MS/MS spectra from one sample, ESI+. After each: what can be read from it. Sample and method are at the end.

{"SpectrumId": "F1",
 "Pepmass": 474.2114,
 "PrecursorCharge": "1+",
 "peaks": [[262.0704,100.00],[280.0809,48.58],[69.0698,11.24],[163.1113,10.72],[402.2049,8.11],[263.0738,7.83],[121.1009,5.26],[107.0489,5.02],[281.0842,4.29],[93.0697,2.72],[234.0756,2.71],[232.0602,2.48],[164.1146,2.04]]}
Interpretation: Fragments with one fitting formula: 163.1113 C11H15O+, 121.1009 C9H13+, 107.0489 C7H7O+, 69.0698 C5H9+. No confident formula. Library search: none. Observed at 369 s.

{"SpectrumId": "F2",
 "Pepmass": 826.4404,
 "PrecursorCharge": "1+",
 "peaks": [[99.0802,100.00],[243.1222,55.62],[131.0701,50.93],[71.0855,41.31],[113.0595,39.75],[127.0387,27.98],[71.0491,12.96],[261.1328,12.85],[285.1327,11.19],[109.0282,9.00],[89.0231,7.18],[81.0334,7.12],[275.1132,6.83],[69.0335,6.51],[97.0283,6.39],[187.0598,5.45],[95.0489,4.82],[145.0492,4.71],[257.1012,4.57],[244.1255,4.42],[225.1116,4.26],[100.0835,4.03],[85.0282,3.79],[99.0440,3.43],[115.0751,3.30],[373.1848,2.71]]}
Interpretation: Fragments with one fitting formula: 131.0701 C6H11O3+, 127.0387 C6H7O3+, 113.0595 C6H9O2+, 109.0282 C6H5O2+, 99.0802 C6H11O+, 97.0283 C5H5O2+, 89.0231 C3H5O3+, 81.0334 C5H5O+, 71.0855 C5H11+, 71.0491 C4H7O+, 69.0335 C4H5O+. No confident formula. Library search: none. Observed at 373 s.

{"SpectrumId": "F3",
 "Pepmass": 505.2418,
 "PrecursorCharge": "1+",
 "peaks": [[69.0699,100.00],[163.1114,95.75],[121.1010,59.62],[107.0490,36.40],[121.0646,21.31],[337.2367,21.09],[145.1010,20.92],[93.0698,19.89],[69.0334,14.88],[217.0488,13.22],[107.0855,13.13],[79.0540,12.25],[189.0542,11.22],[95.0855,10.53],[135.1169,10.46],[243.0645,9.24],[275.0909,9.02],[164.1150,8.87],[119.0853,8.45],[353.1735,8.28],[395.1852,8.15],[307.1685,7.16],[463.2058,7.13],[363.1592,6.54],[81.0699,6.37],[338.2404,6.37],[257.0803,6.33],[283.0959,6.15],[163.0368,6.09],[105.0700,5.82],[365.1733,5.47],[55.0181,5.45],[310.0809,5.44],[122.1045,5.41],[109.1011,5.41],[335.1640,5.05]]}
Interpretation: Ion C27H37O9+, likely [M+H]+ of C27H36O9; structure open. Estimated probability 0.80. Observed at 385 s.
Fragment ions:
  55.0181: C3H3O+
  69.0334: C4H5O+
  69.0699: C5H9+
  79.0540: C6H7+
  81.0699: C6H9+
  93.0698: C7H9+
  95.0855: C7H11+
  105.0700: C8H9+
  107.0490: C7H7O+
  107.0855: C8H11+
  109.1011: C8H13+
  119.0853: C9H11+
  121.0646: C8H9O+
  121.1010: C9H13+
  135.1169: C10H15+
  145.1010: C11H13+
  163.1114: C11H15O+
  189.0542: C11H9O3+
  217.0488: C12H9O4+
  243.0645: C14H11O4+
  257.0803: C15H13O4+
  275.0909: C15H15O5+
  283.0959: C17H15O4+
  307.1685: C21H23O2+
  337.2367: C20H33O4+
  353.1735: C22H25O4+
  395.1852: C24H27O5+

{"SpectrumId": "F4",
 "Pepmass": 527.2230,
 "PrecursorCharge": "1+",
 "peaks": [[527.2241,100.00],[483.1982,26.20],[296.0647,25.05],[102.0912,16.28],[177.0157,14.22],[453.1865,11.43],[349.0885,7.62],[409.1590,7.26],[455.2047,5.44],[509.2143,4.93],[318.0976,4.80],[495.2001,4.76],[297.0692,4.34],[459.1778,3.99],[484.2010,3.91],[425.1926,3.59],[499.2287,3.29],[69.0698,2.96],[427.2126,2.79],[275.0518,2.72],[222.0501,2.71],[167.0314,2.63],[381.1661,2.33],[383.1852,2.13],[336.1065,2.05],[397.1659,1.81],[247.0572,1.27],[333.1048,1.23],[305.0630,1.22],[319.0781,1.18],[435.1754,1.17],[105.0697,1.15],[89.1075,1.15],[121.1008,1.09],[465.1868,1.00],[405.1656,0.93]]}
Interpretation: Ion C27H36NaO9+, likely [M+Na]+ of C27H36O9; structure open. Another ion of the same compound would help confirm this. Estimated probability 0.75. Observed at 386 s.
Fragment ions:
  69.0698: C5H9+
  105.0697: C8H9+
  121.1008: C9H13+
  167.0314: C6H8NaO4+
  177.0157: C7H6NaO4+
  222.0501: C9H11NaO5+•
  247.0572: C11H12NaO5+
  275.0518: C12H12NaO6+
  296.0647: C15H13NaO5+•
  305.0630: C13H14NaO7+
  319.0781: C14H16NaO7+
  349.0885: C15H18NaO8+
  381.1661: C21H26NaO5+
  383.1852: C23H27O5+
  425.1926: C23H30NaO6+
  435.1754: C24H28NaO6+ (C3H8O3 lost)
  453.1865: C24H30NaO7+ (C3H6O2 lost)
  483.1982: C25H32NaO8+ (C2H4O lost)
  499.2287: C26H36NaO8+ (CO lost)
  509.2143: C27H34NaO8+ (H2O lost)
  527.2241: C27H36NaO9+ precursor

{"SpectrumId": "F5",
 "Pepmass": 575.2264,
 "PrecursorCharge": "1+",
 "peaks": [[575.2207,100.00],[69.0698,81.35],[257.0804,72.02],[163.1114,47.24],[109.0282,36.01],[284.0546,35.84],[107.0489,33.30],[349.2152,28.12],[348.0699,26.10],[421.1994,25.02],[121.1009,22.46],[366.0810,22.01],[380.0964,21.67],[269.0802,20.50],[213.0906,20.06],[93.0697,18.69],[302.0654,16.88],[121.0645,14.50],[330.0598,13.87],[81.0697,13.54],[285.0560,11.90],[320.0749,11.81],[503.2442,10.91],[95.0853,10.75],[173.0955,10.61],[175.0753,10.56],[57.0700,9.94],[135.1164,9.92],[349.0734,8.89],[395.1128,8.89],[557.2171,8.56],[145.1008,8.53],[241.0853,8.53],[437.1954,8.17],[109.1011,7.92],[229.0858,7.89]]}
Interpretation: Neutral losses: H2O to 557.2171. Fragments with one fitting formula: 163.1114 C11H15O+, 145.1008 C11H13+, 135.1164 C10H15+, 121.1009 C9H13+, 121.0645 C8H9O+, 109.1011 C8H13+, 109.0282 C6H5O2+, 107.0489 C7H7O+, 95.0853 C7H11+, 93.0697 C7H9+, 81.0697 C6H9+, 69.0698 C5H9+, 57.0700 C4H9+. No confident formula. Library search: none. Observed at 405 s.

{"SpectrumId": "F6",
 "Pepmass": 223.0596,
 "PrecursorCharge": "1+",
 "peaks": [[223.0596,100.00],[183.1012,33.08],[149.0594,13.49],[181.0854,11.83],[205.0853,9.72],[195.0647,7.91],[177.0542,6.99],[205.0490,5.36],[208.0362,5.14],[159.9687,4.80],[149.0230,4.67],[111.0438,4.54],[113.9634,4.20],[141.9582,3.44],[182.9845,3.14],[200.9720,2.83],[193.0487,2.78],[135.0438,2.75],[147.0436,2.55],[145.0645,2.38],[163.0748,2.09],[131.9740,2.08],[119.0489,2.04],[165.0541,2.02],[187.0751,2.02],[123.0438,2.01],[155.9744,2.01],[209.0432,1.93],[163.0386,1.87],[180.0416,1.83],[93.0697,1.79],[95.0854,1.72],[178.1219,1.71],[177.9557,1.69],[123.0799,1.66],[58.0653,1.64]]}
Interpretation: Best ion formula, uncertain: C11H11O5+. Observed at 419 s.

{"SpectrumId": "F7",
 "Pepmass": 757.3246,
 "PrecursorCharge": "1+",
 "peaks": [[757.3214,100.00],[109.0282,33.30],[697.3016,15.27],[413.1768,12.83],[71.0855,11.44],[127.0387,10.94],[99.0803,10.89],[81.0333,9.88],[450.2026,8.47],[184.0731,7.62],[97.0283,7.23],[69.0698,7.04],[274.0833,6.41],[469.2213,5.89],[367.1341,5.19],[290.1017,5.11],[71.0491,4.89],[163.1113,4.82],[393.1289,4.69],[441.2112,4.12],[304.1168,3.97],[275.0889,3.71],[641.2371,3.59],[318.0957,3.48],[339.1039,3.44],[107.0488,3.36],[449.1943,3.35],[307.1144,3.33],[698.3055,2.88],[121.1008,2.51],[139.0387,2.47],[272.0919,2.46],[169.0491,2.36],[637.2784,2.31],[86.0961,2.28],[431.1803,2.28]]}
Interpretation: Fragments with one fitting formula: 163.1113 C11H15O+, 139.0387 C7H7O3+, 127.0387 C6H7O3+, 121.1008 C9H13+, 109.0282 C6H5O2+, 107.0488 C7H7O+, 99.0803 C6H11O+, 97.0283 C5H5O2+, 86.0961 C5H12N+, 81.0333 C5H5O+, 71.0855 C5H11+, 71.0491 C4H7O+, 69.0698 C5H9+. No confident formula. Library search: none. Observed at 422 s.

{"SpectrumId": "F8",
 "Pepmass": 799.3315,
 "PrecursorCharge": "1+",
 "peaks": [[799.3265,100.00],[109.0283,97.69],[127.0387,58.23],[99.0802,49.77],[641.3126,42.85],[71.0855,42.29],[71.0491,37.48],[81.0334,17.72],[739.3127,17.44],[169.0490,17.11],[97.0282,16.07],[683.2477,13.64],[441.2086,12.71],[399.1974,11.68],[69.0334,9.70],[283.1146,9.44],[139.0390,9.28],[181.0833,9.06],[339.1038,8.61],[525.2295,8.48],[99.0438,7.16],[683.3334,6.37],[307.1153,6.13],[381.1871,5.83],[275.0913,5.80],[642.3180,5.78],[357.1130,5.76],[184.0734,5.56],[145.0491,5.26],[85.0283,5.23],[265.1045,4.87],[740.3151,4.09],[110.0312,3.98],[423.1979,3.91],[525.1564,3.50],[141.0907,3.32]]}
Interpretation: Neutral losses: C2H4O2 to 739.3127. Fragments with one fitting formula: 139.0390 C7H7O3+, 127.0387 C6H7O3+, 109.0283 C6H5O2+, 99.0802 C6H11O+, 99.0438 C5H7O2+, 97.0282 C5H5O2+, 85.0283 C4H5O2+, 81.0334 C5H5O+, 71.0855 C5H11+, 71.0491 C4H7O+, 69.0334 C4H5O+. No confident formula. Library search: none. Observed at 439 s.

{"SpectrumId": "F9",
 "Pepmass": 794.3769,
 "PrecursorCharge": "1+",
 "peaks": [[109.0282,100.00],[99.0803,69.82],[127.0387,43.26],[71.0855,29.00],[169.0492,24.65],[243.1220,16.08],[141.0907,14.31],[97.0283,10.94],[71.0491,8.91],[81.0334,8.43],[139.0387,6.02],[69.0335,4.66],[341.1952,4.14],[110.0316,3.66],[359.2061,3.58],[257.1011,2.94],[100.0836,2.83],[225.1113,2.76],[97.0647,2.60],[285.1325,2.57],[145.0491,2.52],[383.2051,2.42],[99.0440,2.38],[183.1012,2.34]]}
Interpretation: Fragments with one fitting formula: 169.0492 C8H9O4+, 141.0907 C8H13O2+, 139.0387 C7H7O3+, 127.0387 C6H7O3+, 109.0282 C6H5O2+, 99.0803 C6H11O+, 97.0283 C5H5O2+, 81.0334 C5H5O+, 71.0855 C5H11+, 71.0491 C4H7O+. No confident formula. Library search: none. Observed at 440 s.

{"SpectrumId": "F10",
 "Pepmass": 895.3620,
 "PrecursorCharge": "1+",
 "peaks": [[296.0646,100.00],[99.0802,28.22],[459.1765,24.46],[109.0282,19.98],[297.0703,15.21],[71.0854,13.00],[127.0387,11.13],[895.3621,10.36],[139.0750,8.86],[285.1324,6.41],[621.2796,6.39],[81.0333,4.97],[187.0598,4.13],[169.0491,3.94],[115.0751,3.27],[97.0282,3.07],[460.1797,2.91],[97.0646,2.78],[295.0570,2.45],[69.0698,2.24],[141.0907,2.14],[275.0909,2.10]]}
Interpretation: Fragments with one fitting formula: 127.0387 C6H7O3+, 109.0282 C6H5O2+, 99.0802 C6H11O+, 71.0854 C5H11+. No confident formula. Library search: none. Observed at 448 s.

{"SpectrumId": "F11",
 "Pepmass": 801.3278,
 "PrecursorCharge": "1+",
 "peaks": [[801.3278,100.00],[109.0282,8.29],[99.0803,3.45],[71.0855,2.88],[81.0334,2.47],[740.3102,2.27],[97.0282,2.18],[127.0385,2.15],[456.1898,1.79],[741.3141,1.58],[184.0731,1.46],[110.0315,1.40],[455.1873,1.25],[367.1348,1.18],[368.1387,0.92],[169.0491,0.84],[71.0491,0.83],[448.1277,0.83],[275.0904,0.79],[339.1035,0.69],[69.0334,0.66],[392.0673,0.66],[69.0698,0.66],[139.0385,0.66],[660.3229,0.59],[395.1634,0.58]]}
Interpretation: Fragments with one fitting formula: 139.0385 C7H7O3+, 127.0385 C6H7O3+, 109.0282 C6H5O2+, 99.0803 C6H11O+, 97.0282 C5H5O2+, 81.0334 C5H5O+, 71.0855 C5H11+, 71.0491 C4H7O+, 69.0698 C5H9+, 69.0334 C4H5O+. No confident formula. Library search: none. Observed at 450 s.

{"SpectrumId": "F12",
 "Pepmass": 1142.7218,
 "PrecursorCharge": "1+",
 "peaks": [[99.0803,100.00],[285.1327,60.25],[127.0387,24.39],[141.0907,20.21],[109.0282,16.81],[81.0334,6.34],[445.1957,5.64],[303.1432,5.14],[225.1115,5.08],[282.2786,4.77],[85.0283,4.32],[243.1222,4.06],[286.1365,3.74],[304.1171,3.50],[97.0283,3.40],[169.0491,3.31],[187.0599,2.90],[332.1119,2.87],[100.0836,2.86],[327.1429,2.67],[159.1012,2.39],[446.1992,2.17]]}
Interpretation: Fragments with one fitting formula: 141.0907 C8H13O2+, 127.0387 C6H7O3+, 109.0282 C6H5O2+, 99.0803 C6H11O+, 81.0334 C5H5O+. No confident formula. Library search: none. Observed at 485 s.

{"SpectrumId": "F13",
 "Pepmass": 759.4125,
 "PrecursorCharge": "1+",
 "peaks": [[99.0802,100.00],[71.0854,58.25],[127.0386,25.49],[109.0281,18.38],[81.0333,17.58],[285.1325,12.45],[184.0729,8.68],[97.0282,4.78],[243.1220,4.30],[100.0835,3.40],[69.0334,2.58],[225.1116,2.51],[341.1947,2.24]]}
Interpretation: Fragments with one fitting formula: 127.0386 C6H7O3+, 109.0281 C6H5O2+, 99.0802 C6H11O+, 81.0333 C5H5O+, 71.0854 C5H11+. Candidate ion formulas, none certain: C36H64NaO15+ (score 0.32, explains 94%); C38H63O15+ (score 0.20, explains 94%). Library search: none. Observed at 495 s.

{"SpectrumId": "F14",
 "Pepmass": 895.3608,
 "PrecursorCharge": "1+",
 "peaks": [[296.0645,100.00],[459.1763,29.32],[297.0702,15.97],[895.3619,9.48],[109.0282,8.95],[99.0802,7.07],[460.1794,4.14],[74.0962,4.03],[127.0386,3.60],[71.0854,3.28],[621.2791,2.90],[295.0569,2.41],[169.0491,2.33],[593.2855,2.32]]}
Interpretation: Fragments with one fitting formula: 109.0282 C6H5O2+, 99.0802 C6H11O+. No confident formula. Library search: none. Observed at 497 s.

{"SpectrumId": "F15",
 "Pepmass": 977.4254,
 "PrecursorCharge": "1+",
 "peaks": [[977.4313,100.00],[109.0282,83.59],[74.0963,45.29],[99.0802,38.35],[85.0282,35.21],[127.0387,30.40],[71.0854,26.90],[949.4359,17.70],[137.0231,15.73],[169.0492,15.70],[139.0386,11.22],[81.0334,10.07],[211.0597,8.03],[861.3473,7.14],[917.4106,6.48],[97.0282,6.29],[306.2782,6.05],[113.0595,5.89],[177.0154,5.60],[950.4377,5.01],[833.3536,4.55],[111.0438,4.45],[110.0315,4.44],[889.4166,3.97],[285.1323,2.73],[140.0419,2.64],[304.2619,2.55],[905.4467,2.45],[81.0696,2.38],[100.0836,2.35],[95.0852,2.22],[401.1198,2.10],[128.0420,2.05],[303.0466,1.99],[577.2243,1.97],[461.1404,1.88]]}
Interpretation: Fragments with one fitting formula: 169.0492 C8H9O4+, 139.0386 C7H7O3+, 127.0387 C6H7O3+, 113.0595 C6H9O2+, 111.0438 C6H7O2+, 109.0282 C6H5O2+, 99.0802 C6H11O+, 97.0282 C5H5O2+, 85.0282 C4H5O2+, 81.0334 C5H5O+, 74.0963 C4H12N+, 71.0854 C5H11+. No confident formula. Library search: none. Observed at 508 s.

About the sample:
Source: Alternaria
MS platform: Q Exactive
Run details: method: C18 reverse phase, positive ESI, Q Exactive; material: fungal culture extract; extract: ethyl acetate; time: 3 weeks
Data set: Chemical and Genetic Fungal Diversity
